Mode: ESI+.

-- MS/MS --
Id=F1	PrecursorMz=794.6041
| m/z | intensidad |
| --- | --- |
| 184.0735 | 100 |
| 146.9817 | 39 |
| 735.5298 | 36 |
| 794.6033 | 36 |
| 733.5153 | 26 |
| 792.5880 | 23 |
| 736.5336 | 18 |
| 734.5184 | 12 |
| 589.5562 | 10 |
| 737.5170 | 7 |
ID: Precursor loses C3H9N to 735.5298. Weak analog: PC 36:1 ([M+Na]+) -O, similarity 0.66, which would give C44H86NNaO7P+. RT 9.0 min.

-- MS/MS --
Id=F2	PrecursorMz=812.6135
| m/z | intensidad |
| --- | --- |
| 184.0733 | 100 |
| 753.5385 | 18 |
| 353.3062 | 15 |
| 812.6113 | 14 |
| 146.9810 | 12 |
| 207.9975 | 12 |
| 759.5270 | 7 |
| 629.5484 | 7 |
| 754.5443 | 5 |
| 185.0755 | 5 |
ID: C46H87NO8P+; most likely C46H86NO8P as [M+H]+. No structure assigned. Likely class: Glycerophospholipids. This scan alone may not settle the call. RT 9.4 min.
Peak formulas, by exact mass: m/z 184.0733 C5H15NO4P+; m/z 353.3062 C22H41O3+; m/z 812.6113 precursor

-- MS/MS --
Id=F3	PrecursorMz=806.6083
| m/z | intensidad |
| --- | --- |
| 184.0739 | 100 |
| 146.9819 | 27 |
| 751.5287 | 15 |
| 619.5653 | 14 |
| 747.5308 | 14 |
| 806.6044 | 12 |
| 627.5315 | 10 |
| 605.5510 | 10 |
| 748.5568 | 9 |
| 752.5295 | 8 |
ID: Tentative composition C47H85NO7P+. RT 9.7 min.
Peak formulas, by exact mass: m/z 184.0739 C5H15NO4P+; m/z 605.5510 C39H73O4+; m/z 619.5653 C40H75O4+; m/z 806.6044 precursor

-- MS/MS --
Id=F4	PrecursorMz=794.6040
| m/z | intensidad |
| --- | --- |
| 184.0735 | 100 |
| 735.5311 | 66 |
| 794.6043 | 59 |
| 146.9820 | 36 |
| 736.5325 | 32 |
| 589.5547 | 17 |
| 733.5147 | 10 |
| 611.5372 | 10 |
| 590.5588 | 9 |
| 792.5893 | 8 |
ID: Tentative composition C46H85NO7P+. This spectrum alone may not be enough to confirm it. RT 9.8 min.
Peak formulas, by exact mass: m/z 184.0735 C5H15NO4P+; m/z 589.5547 C39H73O3+; m/z 735.5311 C43H76O7P+; m/z 794.6043 precursor

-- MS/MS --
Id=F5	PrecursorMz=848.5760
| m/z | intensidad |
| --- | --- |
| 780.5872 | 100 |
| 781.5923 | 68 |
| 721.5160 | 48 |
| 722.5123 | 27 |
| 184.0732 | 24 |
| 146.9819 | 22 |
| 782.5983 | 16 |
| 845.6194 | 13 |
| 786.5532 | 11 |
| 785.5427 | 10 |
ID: Tentative composition C46H84NNaO9P+. Another ion of the same compound would help confirm this. RT 9.6 min.
Peak formulas, by exact mass: m/z 146.9819 C2H5NaO4P+

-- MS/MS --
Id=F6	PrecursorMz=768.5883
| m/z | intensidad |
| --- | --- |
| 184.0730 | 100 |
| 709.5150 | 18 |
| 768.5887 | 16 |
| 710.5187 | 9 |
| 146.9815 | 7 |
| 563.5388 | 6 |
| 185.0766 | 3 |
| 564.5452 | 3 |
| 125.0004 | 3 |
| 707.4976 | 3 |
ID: Tentative composition C44H83NO7P+. Another ion of the same compound would help confirm this. RT 10.1 min.
Peak formulas, by exact mass: m/z 184.0730 C5H15NO4P+; m/z 563.5388 C37H71O3+; m/z 768.5887 precursor

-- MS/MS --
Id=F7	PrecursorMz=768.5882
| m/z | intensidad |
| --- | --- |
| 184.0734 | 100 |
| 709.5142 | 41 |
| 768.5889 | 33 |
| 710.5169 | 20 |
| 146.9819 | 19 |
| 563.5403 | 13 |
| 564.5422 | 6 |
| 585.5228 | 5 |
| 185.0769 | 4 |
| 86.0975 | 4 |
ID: Tentative composition C44H83NO7P+. This scan alone may not settle the call. RT 9.5 min.
Peak formulas, by exact mass: m/z 184.0734 C5H15NO4P+; m/z 563.5403 C37H71O3+; m/z 768.5889 precursor

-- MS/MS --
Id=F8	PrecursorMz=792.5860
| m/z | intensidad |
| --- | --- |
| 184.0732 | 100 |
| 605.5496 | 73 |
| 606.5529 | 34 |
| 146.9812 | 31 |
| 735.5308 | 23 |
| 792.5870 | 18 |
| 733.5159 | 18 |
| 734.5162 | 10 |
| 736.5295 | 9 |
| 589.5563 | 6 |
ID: Precursor loses C3H9N to 733.5159. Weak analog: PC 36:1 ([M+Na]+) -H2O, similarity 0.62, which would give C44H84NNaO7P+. RT 8.4 min.

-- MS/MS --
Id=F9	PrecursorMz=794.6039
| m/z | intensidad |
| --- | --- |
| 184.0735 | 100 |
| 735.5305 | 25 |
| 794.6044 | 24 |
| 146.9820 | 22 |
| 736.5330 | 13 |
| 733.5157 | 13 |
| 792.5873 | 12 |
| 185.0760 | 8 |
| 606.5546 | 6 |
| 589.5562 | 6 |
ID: A weak lead: PC O-38:5, C46H84NO7P, [M+H]+. Another ion of the same compound would help confirm this. RT 9.7 min.
Peak formulas, by exact mass: m/z 184.0735 C5H15NO4P+; m/z 589.5562 C39H73O3+; m/z 794.6044 precursor

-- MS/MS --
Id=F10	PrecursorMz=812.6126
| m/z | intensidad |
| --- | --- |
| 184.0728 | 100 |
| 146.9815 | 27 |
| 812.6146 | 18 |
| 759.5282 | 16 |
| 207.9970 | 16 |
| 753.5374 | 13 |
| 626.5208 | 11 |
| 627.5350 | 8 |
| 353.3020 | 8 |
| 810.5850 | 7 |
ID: C46H87NO8P+; most likely C46H86NO8P as [M+H]+. No structure assigned. This scan alone may not settle the call. RT 8.8 min.
Peak formulas, by exact mass: m/z 184.0728 C5H15NO4P+; m/z 627.5350 C41H71O4+; m/z 812.6146 precursor

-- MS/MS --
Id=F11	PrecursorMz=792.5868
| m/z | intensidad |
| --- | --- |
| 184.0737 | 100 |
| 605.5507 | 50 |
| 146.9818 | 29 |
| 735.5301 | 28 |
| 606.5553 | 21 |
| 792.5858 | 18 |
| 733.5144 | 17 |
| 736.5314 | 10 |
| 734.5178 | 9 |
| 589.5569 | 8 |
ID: A weak lead: PC O-38:6, C46H82NO7P, [M+H]+. This scan alone may not settle the call. RT 8.6 min.
Peak formulas, by exact mass: m/z 184.0737 C5H15NO4P+; m/z 589.5569 C39H73O3+; m/z 605.5507 C39H73O4+; m/z 792.5858 precursor

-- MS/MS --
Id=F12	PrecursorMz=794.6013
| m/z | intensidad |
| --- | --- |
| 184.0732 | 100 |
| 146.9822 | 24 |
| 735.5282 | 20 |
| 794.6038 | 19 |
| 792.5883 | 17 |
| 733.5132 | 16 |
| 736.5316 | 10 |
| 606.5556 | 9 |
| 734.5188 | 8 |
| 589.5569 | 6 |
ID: Precursor loses C3H9N to 735.5282. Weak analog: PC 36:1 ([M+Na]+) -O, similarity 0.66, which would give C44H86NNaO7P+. RT 8.5 min.

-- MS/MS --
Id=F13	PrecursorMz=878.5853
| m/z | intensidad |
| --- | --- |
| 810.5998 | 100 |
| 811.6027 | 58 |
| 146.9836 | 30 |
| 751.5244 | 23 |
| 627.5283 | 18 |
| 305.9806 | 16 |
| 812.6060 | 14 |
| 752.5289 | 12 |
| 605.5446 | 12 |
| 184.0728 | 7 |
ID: Tentative composition C47H86NNaO10P+. Another ion of the same compound would help confirm this. RT 10.0 min.
Peak formulas, by exact mass: m/z 146.9836 C4H4O4P+

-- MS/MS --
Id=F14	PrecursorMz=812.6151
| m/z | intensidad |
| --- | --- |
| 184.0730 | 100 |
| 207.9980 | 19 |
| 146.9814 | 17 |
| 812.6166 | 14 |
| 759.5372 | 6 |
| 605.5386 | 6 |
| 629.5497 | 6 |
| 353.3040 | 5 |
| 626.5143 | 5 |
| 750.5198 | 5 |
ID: C46H87NO8P+; most likely C46H86NO8P as [M+H]+. No structure assigned. Likely class: Glycerophospholipids. This scan alone may not settle the call. RT 8.9 min.
Peak formulas, by exact mass: m/z 184.0730 C5H15NO4P+; m/z 626.5143 C33H73NO7P+; m/z 629.5497 C41H73O4+; m/z 812.6166 precursor

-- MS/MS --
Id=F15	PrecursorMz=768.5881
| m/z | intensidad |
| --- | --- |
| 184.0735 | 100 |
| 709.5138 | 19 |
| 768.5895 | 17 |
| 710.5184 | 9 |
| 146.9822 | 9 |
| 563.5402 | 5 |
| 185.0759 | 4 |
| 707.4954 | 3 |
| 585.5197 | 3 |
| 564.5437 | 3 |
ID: Tentative composition C44H83NO7P+. Another ion of the same compound would help confirm this. RT 8.0 min.
Peak formulas, by exact mass: m/z 184.0735 C5H15NO4P+; m/z 563.5402 C37H71O3+; m/z 768.5895 precursor

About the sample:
Source given for the study: food metagenome
Mass spectrometer: maXis
Sample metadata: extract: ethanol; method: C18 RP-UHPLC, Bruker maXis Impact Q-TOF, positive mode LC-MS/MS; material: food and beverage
Study: Global Foodomics dataset 3500
